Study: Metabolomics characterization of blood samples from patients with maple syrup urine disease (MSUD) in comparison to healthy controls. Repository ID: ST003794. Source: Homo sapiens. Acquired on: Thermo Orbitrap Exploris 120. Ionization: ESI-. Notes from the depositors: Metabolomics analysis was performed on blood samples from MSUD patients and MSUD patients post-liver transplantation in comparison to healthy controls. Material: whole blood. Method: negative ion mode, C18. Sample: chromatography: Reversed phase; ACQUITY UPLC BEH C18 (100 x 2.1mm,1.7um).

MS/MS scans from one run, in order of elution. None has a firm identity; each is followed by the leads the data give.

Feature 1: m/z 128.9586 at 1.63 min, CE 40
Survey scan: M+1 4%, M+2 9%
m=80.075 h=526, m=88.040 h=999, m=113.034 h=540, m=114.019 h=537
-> Tentative composition C3HN2S2-. A better scan would help confirm this. Much of the strong signal is not assigned to this ion.

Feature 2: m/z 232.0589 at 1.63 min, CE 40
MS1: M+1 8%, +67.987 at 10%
m=72.008 h=86 C2H2NO2-, m=78.958 h=103, m=96.969 h=278, m=113.033 h=63, m=131.082 h=133, m=147.045 h=312 C9H7O2- loss of CH4NNaO2, m=159.892 h=56, m=164.071 h=999 C9H10NO2- loss of CHNaO2, m=165.074 h=115, m=167.821 h=57, m=232.055 h=73 C10H11NNaO4- precursor
-> [M-H+HCOONa]- of C9H11NO2, probably Phenylalanine, NC(Cc1ccccc1)C(=O)O. Likely class: Carboxylic acids and derivatives. Another ion of the same compound would help confirm this.

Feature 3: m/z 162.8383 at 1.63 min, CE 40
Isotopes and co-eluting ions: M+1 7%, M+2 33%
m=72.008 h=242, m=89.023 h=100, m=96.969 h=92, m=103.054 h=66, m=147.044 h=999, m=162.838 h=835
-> Unassigned.

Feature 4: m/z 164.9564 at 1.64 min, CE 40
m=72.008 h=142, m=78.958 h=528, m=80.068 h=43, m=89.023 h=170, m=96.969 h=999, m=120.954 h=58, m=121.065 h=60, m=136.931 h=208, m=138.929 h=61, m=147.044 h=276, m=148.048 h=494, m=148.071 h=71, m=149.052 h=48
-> No confident match or formula. The spectrum may be mixed.

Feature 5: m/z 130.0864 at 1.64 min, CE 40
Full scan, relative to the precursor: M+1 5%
m=70.029 h=53 C3H4NO- loss of C3H8O, m=85.066 h=47 C5H9O- loss of CH3NO, m=88.039 h=335 C3H6NO2- loss of C3H6, m=113.035 h=106, m=114.020 h=160, m=130.086 h=999 C6H12NO2- precursor
-> Likely formula C6H13NO2 ([M-H]-, ion C6H12NO2-).

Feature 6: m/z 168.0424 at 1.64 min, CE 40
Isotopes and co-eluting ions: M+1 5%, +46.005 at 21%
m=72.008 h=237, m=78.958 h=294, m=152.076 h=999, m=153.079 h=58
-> Tentative composition C4H11NO4P-. A better scan would help confirm this. Much of the strong signal is not assigned to this ion.

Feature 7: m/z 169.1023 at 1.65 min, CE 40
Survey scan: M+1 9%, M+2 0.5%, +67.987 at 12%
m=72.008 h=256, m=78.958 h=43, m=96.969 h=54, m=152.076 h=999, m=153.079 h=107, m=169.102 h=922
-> Neutral losses: NH3 to 152.076.

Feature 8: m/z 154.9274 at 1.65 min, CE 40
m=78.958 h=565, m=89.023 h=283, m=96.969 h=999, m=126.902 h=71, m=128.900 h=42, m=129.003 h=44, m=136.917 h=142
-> Likely inorganic or metal-containing ion.

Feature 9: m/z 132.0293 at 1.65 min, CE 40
m=71.013 h=573 C3H3O2- loss of CH3NO2, m=88.039 h=863 C3H6NO2- loss of CO2, m=96.969 h=774, m=115.003 h=999 C4H3O4- loss of NH3, m=115.920 h=279, m=132.029 h=255 C4H6NO4- precursor
-> Tentatively Aspartic acid, NC(CC(=O)O)C(=O)O (C4H7NO4, [M-H]-).
Structure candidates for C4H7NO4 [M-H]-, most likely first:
Aspartic acid, NC(CC(=O)O)C(=O)O: 0.66
other: 0.34

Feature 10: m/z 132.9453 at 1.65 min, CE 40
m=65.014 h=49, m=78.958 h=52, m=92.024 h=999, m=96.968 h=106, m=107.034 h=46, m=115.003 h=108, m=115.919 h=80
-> Not annotated. The spectrum may be mixed.

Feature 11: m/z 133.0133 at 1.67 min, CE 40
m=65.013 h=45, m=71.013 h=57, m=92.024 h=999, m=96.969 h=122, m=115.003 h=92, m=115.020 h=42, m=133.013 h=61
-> Unassigned. The spectrum may be mixed.

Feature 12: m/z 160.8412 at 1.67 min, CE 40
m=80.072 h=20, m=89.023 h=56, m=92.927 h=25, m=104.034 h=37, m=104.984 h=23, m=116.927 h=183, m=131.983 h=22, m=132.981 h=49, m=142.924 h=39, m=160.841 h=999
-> Likely inorganic or metal-containing ion.

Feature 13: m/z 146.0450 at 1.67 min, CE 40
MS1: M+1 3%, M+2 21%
m=89.023 h=999 C3H5O3- loss of C2H3NO, m=90.027 h=80, m=92.958 h=106, m=102.055 h=559 C4H8NO2- loss of CO2, m=128.034 h=219 C5H6NO3- loss of H2O, m=144.183 h=67, m=146.046 h=158 C5H8NO4- precursor
-> Likely formula C5H9NO4 ([M-H]-, ion C5H8NO4-).
Structure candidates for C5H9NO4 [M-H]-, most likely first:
glutamic acid, NC(CCC(=O)O)C(=O)O: 0.39
other: 0.61

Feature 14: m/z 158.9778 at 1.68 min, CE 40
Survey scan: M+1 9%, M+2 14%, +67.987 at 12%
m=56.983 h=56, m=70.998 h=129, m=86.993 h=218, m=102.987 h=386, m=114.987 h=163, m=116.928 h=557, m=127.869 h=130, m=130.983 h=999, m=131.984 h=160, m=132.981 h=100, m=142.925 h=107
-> Neutral losses: CO to 130.983, CO2 to 114.987.

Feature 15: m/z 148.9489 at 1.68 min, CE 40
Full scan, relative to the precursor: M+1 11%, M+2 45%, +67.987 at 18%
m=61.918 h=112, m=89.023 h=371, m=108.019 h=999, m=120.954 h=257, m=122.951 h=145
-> Likely inorganic or metal-containing ion.

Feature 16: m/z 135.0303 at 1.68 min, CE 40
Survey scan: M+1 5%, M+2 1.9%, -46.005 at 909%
m=65.013 h=41 C3HN2- loss of C2H2N2O, m=78.958 h=30, m=92.024 h=752 C4H2N3- loss of HNCO, m=135.030 h=999 C5H3N4O- precursor
-> The ion is C5H3N4O-. A better scan would help confirm this.

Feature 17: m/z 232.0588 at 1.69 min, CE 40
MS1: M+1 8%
m=72.008 h=93 C2H2NO2-, m=96.969 h=77, m=147.045 h=339 C9H7O2- loss of CH4NNaO2, m=164.071 h=999 C9H10NO2- loss of CHNaO2, m=165.075 h=100, m=232.057 h=58 C10H11NNaO4- precursor
-> [M-H+HCOONa]- of C9H11NO2, probably Phenylalanine, NC(Cc1ccccc1)C(=O)O. Likely class: Carboxylic acids and derivatives. Another ion of the same compound would help confirm this.

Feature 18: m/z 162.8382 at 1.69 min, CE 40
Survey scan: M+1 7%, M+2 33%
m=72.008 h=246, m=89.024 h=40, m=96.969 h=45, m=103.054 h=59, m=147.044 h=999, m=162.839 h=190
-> No annotation.

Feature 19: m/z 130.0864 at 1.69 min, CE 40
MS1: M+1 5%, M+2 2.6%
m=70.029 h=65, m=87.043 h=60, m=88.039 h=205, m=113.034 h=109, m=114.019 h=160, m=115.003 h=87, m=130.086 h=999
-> Likely formula C6H13NO2 ([M-H]-, ion C6H12NO2-).
